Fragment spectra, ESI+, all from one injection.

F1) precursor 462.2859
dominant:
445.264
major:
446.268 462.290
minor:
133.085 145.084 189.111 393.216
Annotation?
Best ion formula, uncertain: C19H44NO11+. Another ion of the same compound would help confirm this. Confidence 0.61. RT = 150 s.
Annotated peaks: 133.085 C6H13O3+; 189.111 C9H17O4+; 445.264 C19H41O11+ (NH3 lost); 462.290 C19H44NO11+ (precursor)

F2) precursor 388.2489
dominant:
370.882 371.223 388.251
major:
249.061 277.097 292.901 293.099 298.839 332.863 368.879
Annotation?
Precursor loses NH3 to 371.223. No formula scored well. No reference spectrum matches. RT = 152 s

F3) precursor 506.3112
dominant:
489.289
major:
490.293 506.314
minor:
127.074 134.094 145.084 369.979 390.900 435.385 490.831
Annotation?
Best ion formula, uncertain: C21H48NO12+. This scan alone may not settle the call. Confidence 0.64. RT = 159 s.
Annotated peaks: 127.074 C7H11O2+; 489.289 C21H45O12+ (NH3 lost); 506.314 C21H48NO12+ (precursor)

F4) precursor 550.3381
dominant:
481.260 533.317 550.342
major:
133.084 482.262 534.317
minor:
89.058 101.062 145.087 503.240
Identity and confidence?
Best ion formula, uncertain: C23H52NO13+. This scan alone may not settle the call. Confidence 0.79. RT = 160 s.
Annotated peaks: 133.084 C6H13O3+; 145.087 C7H13O3+; 533.317 C23H49O13+ (NH3 lost); 550.342 C23H52NO13+ (precursor)

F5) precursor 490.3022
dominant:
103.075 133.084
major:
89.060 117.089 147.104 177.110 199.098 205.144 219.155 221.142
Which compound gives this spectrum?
Low-mass fragments fit 89.060 C4H9O2+. No formula scored well. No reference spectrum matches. RT = 268 s

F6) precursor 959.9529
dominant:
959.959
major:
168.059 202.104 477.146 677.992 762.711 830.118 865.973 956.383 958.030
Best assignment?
No formula scored well. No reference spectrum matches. RT = 283 s

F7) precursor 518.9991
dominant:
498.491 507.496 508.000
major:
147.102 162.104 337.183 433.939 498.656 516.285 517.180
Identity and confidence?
No formula scored well. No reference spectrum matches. RT = 300 s

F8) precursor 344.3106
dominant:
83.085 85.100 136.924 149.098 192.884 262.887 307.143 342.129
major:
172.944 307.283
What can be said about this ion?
Low-mass fragments fit 85.100 C6H13+, 83.085 C6H11+. No formula scored well. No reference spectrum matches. RT = 324 s

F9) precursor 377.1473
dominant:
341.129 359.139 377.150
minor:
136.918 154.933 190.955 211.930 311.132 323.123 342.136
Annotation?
Best ion formula, uncertain: C22H21N2O4+. This scan alone may not settle the call. Confidence 0.72. RT = 326 s.
Chance of each structure for C22H20N2O4 [M+H]+: 2,5-bis(4-methylanilino)terephthalic acid, Cc1ccc(Nc2cc(C(=O)O)c(Nc3ccc(C)cc3)cc2C(=O)O)cc1 (24%); 2,5-bis(2-methylanilino)terephthalic acid, Cc1ccccc1Nc1cc(C(=O)O)c(Nc2ccccc2C)cc1C(=O)O (6%); none of these (70%)
Annotated peaks: 341.129 C22H17N2O2+ (2 H2O lost); 359.139 C22H19N2O3+ (H2O lost); 377.150 C22H21N2O4+ (precursor)

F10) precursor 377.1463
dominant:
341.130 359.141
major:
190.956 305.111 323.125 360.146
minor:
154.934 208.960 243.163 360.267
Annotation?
Best ion formula, uncertain: C22H21N2O4+. This scan alone may not settle the call. Confidence 0.72. RT = 327 s.
Chance of each structure for C22H20N2O4 [M+H]+: 2,5-bis(4-methylanilino)terephthalic acid, Cc1ccc(Nc2cc(C(=O)O)c(Nc3ccc(C)cc3)cc2C(=O)O)cc1 (24%); 2,5-bis(2-methylanilino)terephthalic acid, Cc1ccccc1Nc1cc(C(=O)O)c(Nc2ccccc2C)cc1C(=O)O (6%); none of these (70%)
Annotated peaks: 305.111 C22H13N2+ (H8O4 lost); 323.125 C20H19O4+ (C2H2N2 lost); 341.130 C22H17N2O2+ (2 H2O lost); 359.141 C22H19N2O3+ (H2O lost)

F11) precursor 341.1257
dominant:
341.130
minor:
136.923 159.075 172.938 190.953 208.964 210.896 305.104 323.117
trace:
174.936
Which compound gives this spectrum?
Precursor loses H2O to 323.117, 2 H2O to 305.104. No formula scored well. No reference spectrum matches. RT = 328 s

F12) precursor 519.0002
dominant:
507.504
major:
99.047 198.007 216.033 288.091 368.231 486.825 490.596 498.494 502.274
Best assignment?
No formula scored well. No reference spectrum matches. RT = 339 s

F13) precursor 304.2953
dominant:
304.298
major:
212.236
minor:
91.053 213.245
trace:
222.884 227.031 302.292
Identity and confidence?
Formula candidates: C16H38N3O2+ (score 0.12, explains 62%). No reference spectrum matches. RT = 344 s

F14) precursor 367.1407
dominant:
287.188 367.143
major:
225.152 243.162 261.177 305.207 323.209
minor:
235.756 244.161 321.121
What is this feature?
Formula candidates: C15H29O6P2+ (score 0.08, explains 45%). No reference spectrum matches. RT = 352 s

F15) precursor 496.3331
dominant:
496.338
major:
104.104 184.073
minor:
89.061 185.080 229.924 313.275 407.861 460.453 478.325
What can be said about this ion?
Precursor loses H2O to 478.325. Low-mass fragments fit 89.061 C4H9O2+. No formula scored well. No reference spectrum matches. RT = 353 s

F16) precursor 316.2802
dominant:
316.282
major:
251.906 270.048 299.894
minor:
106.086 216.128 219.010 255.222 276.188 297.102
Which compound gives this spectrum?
Low-mass fragments fit 106.086 C4H12NO2+. No formula scored well. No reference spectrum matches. RT = 358 s

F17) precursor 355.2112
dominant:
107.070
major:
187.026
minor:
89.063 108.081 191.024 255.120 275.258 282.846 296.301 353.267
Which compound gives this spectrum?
Best ion formula, uncertain: C16H35O6S+. This scan alone may not settle the call. Confidence 0.62. RT = 359 s.
Chance of each structure for C16H34O6S [M+H]+: 2-(2-dodecoxyethoxy)ethyl hydrogen sulfate, CCCCCCCCCCCCOCCOCCOS(=O)(=O)O (40%); none of these (60%)
Annotated peaks: 107.070 C4H11O3+; 275.258 C16H35O3+ (SO3 lost)

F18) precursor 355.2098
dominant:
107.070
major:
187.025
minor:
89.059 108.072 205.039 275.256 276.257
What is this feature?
Low-mass fragments fit 107.070 C4H11O3+. Formula candidates: C19H31O6+ (score 0.13, explains 36%). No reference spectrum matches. RT = 363 s

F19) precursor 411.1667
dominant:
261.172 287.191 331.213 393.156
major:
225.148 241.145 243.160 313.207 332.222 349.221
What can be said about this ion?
Precursor loses H2O to 393.156, SO3 to 331.213. No formula scored well. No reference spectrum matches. RT = 363 s

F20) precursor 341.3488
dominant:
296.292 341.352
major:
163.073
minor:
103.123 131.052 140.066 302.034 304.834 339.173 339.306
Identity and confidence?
Composition C21H45N2O+; not identified further. This scan alone may not settle the call. RT = 364 s

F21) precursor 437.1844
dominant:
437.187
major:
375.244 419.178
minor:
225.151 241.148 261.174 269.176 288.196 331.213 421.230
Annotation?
No formula scored well. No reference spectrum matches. RT = 367 s

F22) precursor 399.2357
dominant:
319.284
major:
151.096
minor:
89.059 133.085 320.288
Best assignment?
[M+H]+ of C18H38O7S; a weak lead is 2-[2-(2-dodecoxyethoxy)ethoxy]ethyl hydrogen sulfate, CCCCCCCCCCCCOCCOCCOCCOS(=O)(=O)O or something close to it. Confidence 0.54. RT = 369 s.
Chance of each structure for C18H38O7S [M+H]+: 2-[2-(2-dodecoxyethoxy)ethoxy]ethyl hydrogen sulfate, CCCCCCCCCCCCOCCOCCOCCOS(=O)(=O)O (54%); none of these (46%)
Annotated peaks: 89.059 C4H9O2+; 133.085 C6H13O3+; 151.096 C6H15O4+; 319.284 C18H39O4+ (SO3 lost)

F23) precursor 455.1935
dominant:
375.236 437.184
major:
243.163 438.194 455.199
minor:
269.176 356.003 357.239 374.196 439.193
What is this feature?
Precursor loses H2O to 437.184, SO3 to 375.236. No formula scored well. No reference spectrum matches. RT = 370 s

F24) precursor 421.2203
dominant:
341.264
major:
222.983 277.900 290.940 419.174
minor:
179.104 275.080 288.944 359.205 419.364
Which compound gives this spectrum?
Best ion formula, uncertain: C18H38NaO7S+. This scan alone may not settle the call. Much of the strong signal is not assigned to this ion. RT = 372 s

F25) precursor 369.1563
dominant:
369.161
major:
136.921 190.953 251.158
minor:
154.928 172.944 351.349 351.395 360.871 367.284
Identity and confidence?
No formula scored well. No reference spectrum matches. RT = 374 s

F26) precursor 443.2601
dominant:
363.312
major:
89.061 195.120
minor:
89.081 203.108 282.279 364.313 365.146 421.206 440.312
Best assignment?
Low-mass fragments fit 89.061 C4H9O2+. No formula scored well. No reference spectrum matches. RT = 375 s

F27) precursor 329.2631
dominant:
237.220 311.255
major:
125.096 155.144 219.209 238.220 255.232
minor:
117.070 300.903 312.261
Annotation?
Precursor loses H2O to 311.255. No formula scored well. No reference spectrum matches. RT = 401 s

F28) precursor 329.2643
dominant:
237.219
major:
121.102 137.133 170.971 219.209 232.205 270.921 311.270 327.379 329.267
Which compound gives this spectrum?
Low-mass fragments fit 121.102 C9H13+. No formula scored well. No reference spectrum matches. RT = 402 s

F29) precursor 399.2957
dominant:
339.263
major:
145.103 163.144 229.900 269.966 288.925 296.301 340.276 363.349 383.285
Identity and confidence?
No formula scored well. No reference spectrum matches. RT = 410 s

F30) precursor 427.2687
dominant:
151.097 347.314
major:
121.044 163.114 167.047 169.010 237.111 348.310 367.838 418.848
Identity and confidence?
Composition C20H43O7S+; not identified further. This scan alone may not settle the call. RT = 421 s

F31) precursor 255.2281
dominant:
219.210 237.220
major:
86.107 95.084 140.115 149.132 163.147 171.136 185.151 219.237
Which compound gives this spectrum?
No formula scored well. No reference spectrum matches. RT = 428 s

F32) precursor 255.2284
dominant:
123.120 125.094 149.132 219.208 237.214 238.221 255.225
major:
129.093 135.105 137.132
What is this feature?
Precursor loses 2 H2O to 219.208. No formula scored well. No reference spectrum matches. RT = 430 s

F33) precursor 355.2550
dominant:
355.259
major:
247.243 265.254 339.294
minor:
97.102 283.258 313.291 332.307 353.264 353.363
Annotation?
Low-mass fragments fit 97.102 C7H13+. No formula scored well. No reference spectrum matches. RT = 436 s

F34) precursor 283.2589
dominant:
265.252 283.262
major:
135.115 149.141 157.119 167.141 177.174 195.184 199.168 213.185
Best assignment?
No formula scored well. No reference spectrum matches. RT = 463 s

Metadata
Sample origin: Homo sapiens
Mass spectrometer: maXis
Clinical group: healthy
Method: C18 reverse phase, ESI positive, maXis
Extract: ethanol-water 1:1
Material: facial skin swab
Study: Shiseido skin samples
Tags: skin, beauty products
